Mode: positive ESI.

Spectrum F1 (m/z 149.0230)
77.0369,1.4;81.0455,1.7;93.0326,1.4 (C6H5O+ (loss of C2O2));95.0461,2.6;105.0334,33.7 (C7H5O+ (loss of CO2));121.0281,5.3 (C7H5O2+ (loss of CO));121.0376,5.4;131.9762,1.7;132.0013,1.1;133.1022,1.3;149.0229,100.0 (C8H5O3+ (precursor))
-> Ion formula C8H5O3+; adduct and structure open. This scan alone may not settle the call. Observed at 272 s.

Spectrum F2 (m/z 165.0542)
85.0605,1.9;95.0848,2.4;106.0382,1.9;121.0053,2.6;121.0274,26.4 (C7H5O2+ (loss of C2H4O));122.0303,1.8;129.0603,2.7;141.0757,3.6;142.9765,3.0;150.0790,2.6;165.0540,100.0 (C9H9O3+ (precursor))
-> Ion formula C9H9O3+; adduct and structure open. This scan alone may not settle the call. Observed at 273 s.

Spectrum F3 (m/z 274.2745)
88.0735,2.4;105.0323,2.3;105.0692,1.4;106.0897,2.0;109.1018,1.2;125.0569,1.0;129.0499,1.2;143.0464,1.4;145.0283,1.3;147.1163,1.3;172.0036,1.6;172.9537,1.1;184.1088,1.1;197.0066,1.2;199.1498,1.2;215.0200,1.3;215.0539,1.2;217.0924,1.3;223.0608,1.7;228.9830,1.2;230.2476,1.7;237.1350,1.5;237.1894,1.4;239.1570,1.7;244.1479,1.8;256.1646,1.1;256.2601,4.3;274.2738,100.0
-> Tentative composition C16H36NO2+. Observed at 274 s.

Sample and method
Source: Homo sapiens
Acquired on: maXis
Material: feces
Data set: Danone fermentation study
MassIVE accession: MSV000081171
